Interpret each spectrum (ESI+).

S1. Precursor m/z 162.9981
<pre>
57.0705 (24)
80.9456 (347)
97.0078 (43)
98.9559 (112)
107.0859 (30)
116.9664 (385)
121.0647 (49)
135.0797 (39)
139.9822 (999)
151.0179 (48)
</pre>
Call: Reads as inorganic or metal-containing ion. (p = 0.80). Retention 6.4 min.

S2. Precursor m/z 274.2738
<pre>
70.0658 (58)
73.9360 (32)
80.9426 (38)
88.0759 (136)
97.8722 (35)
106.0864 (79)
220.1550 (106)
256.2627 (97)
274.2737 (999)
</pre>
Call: Composition C16H36NO2+; not identified further. Retention 8.6 min.

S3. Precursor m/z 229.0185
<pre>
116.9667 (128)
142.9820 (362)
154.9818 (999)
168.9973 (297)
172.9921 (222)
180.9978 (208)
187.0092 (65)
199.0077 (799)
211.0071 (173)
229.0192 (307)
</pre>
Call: Neutral losses: CH2O to 199.0077, C2H4O2 to 168.9973. No confident formula. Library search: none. Retention 6.7 min.

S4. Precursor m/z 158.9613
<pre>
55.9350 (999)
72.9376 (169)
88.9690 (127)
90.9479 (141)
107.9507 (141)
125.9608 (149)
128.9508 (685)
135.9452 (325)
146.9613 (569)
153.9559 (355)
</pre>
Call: Reads as inorganic or metal-containing ion. (p = 0.80). Retention 7.6 min.

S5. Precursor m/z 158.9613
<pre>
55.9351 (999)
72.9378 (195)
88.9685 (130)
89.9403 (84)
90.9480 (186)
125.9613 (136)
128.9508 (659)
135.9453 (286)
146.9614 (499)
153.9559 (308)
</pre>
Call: Reads as inorganic or metal-containing ion. (p = 0.80). Retention 7.5 min.

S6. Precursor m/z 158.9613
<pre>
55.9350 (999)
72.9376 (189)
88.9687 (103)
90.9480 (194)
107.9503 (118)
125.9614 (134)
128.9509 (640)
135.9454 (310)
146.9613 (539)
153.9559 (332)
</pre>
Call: Reads as inorganic or metal-containing ion. (p = 0.80). Retention 7.3 min.

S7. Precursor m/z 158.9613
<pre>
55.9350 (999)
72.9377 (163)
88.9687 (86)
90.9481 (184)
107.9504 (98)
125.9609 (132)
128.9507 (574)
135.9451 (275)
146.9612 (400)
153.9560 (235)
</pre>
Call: Reads as inorganic or metal-containing ion. (p = 0.80). Retention 9.0 min.

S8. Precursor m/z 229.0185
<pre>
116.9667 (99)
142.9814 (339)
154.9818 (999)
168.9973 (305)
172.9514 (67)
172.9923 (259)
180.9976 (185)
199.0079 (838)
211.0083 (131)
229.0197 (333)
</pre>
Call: Neutral losses: H2O to 211.0083, CH2O to 199.0079, C2H4O2 to 168.9973. No confident formula. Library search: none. Retention 7.0 min.

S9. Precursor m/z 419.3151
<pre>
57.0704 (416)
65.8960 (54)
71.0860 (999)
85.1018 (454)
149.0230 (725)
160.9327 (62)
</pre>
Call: Low-mass fragments fit 149.0230 C8H5O3+, 71.0860 C5H11+. No confident formula. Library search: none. Retention 9.8 min.

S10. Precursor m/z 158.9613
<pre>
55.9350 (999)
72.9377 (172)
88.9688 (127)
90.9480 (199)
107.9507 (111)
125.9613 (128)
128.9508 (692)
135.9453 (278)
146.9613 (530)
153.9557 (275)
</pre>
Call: Reads as inorganic or metal-containing ion. (p = 0.80). Retention 8.3 min.

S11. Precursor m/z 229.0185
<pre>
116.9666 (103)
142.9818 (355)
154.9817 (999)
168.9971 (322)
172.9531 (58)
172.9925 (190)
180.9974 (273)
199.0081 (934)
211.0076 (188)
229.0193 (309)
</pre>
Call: Neutral losses: H2O to 211.0076, CH2O to 199.0081, C2H4O2 to 168.9971. No confident formula. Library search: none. Retention 6.1 min.

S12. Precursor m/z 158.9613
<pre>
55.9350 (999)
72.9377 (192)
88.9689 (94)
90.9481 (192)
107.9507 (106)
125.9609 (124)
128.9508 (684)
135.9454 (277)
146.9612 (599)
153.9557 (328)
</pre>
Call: Reads as inorganic or metal-containing ion. (p = 0.80). Retention 7.7 min.

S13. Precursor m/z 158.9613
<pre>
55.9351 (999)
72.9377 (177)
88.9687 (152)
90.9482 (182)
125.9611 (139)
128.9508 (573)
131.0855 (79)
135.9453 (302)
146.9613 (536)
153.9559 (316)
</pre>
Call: Reads as inorganic or metal-containing ion. (p = 0.80). Retention 8.9 min.

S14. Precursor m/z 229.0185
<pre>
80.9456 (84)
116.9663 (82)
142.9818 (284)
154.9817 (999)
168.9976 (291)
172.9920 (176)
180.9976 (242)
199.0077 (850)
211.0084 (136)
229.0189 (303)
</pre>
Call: Neutral losses: H2O to 211.0084, CH2O to 199.0077, C2H4O2 to 168.9976. No confident formula. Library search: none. Retention 6.5 min.

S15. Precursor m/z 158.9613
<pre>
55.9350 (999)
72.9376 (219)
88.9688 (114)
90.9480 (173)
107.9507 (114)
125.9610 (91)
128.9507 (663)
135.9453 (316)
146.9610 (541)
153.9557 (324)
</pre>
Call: Reads as inorganic or metal-containing ion. (p = 0.80). Retention 9.2 min.

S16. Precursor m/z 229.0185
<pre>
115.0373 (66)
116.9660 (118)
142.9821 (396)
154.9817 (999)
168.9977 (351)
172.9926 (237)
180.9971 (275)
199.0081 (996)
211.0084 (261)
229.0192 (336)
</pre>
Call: Neutral losses: H2O to 211.0084, CH2O to 199.0081, C2H4O2 to 168.9977. No confident formula. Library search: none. Retention 6.6 min.

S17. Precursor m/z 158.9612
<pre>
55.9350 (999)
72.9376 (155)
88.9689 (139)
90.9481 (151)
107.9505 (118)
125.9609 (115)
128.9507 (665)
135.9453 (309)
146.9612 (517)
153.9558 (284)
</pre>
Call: Reads as inorganic or metal-containing ion. (p = 0.80). Retention 9.3 min.

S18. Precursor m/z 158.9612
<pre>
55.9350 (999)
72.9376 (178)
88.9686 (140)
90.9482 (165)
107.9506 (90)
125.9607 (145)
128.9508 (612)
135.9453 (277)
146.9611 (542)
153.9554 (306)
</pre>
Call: Reads as inorganic or metal-containing ion. (p = 0.80). Retention 9.6 min.

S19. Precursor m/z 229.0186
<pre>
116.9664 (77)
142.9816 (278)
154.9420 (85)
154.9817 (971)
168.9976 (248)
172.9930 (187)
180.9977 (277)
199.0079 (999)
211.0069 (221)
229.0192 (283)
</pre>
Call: Neutral losses: CH2O to 199.0079, C2H4O2 to 168.9976. No confident formula. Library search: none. Retention 6.4 min.

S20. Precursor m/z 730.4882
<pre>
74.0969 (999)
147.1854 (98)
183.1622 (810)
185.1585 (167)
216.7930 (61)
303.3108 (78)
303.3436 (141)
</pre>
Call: Low-mass fragments fit 74.0969 C4H12N+. Formula candidates: C42H68NO9+ 0.31. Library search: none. Retention 6.3 min.

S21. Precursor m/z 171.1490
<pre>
55.0549 (86) <C4H7+>
72.0449 (901) <C3H6NO+ (C6H13N lost)>
80.0437 (24)
83.0859 (270) <C6H11+ (C3H8N2O lost)>
89.0713 (999) <C3H9N2O+ (C6H10 lost)>
100.1124 (35)
113.1073 (31)
142.1466 (22)
148.9767 (69)
171.1490 (852) <C9H19N2O+ (precursor)>
</pre>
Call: C9H19N2O+; most likely C9H18N2O as [M+H]+. No structure assigned. (p = 0.90). Retention 9.1 min.
Structure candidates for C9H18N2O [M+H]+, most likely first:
0.28 3-Cyclohexyl-1,1-dimethylurea, CN(C)C(=O)NC1CCCCC1
0.72 not listed

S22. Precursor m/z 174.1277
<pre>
57.0706 (31) <C4H9+>
88.0223 (31)
118.0648 (98) <C8H8N+ (C4H8 lost)>
132.0807 (284) <C9H10N+ (C3H6 lost)>
144.0802 (42) <C10H10N+ (C2H6 lost)>
145.0881 (42) <C10H11N+•>
146.0800 (39)
159.1040 (111) <C11H13N+•>
165.0142 (34)
174.1275 (999) <C12H16N+ (precursor)>
</pre>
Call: [M+H]+ of C12H15N; probably 2,2,4-Trimethyl-1,2-dihydroquinoline, CC1=CC(C)(C)Nc2ccccc21 or a near isomer. (p = 0.75). Retention 9.2 min.
Structure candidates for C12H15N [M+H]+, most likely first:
0.41 2,2,4-Trimethyl-1,2-dihydroquinoline, CC1=CC(C)(C)Nc2ccccc21
0.59 not listed

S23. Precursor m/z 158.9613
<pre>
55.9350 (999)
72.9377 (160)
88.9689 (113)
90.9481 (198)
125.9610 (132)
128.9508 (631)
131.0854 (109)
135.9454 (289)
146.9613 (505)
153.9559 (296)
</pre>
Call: Reads as inorganic or metal-containing ion. (p = 0.80). Retention 8.5 min.

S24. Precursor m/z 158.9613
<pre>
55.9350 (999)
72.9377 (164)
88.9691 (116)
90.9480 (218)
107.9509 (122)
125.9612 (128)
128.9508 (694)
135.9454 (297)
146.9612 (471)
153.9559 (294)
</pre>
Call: Reads as inorganic or metal-containing ion. (p = 0.80). Retention 7.0 min.

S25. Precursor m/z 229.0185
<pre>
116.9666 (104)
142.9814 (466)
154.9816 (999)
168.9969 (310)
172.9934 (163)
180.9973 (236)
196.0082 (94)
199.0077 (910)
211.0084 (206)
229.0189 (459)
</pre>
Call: Neutral losses: H2O to 211.0084, CH2O to 199.0077, C2H4O2 to 168.9969. No confident formula. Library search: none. Retention 6.3 min.

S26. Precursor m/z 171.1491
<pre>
55.0548 (111) <C4H7+>
72.0450 (868) <C3H6NO+ (C6H13N lost)>
76.8727 (24)
83.0860 (260) <C6H11+ (C3H8N2O lost)>
89.0714 (999) <C3H9N2O+ (C6H10 lost)>
100.1119 (26)
134.0015 (21)
142.1464 (39)
148.9772 (47)
171.1492 (929) <C9H19N2O+ (precursor)>
</pre>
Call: C9H19N2O+; most likely C9H18N2O as [M+H]+. No structure assigned. (p = 0.90). Retention 8.7 min.
Structure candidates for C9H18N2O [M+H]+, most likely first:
0.28 3-Cyclohexyl-1,1-dimethylurea, CN(C)C(=O)NC1CCCCC1
0.72 not listed

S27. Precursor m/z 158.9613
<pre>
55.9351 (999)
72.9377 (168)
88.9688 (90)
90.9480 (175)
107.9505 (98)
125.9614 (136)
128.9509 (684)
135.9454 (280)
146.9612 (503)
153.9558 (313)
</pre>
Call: Reads as inorganic or metal-containing ion. (p = 0.80). Retention 6.7 min.

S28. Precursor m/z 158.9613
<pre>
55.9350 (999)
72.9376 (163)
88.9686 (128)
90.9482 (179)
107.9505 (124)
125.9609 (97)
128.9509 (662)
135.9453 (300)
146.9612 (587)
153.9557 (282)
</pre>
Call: Reads as inorganic or metal-containing ion. (p = 0.80). Retention 8.4 min.

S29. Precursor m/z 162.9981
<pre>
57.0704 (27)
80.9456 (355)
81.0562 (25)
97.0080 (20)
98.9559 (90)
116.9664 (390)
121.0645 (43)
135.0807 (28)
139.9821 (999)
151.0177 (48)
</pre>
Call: Reads as inorganic or metal-containing ion. (p = 0.80). Retention 6.0 min.

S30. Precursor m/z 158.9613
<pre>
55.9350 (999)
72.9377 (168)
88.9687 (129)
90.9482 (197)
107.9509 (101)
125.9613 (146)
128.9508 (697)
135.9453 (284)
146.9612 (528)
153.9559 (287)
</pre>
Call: Reads as inorganic or metal-containing ion. (p = 0.80). Retention 8.1 min.

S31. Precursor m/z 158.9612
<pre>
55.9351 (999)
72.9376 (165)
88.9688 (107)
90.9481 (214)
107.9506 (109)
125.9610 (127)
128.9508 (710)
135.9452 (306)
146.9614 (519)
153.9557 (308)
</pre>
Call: Reads as inorganic or metal-containing ion. (p = 0.80). Retention 7.8 min.

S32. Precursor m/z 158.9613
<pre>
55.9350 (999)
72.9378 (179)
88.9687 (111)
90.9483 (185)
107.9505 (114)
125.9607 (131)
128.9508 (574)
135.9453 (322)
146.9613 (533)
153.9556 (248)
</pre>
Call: Reads as inorganic or metal-containing ion. (p = 0.80). Retention 6.4 min.

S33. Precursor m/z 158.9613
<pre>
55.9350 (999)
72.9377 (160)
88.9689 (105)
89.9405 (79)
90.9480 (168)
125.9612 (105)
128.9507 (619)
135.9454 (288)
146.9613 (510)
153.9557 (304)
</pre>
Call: Reads as inorganic or metal-containing ion. (p = 0.80). Retention 9.7 min.

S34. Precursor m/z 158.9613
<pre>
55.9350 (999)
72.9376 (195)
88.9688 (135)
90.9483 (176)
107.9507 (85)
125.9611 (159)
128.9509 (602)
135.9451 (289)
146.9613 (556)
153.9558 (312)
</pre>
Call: Reads as inorganic or metal-containing ion. (p = 0.80). Retention 6.9 min.

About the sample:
Species: Escherichia coli
Instrument: Q Exactive HF
Preparation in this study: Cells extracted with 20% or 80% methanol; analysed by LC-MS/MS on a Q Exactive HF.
Extract: 20% methanol
Genotype: wild type
Strain: BW25113
Project: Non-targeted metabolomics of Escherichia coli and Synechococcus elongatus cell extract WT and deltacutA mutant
Tags: CutA, PII-like
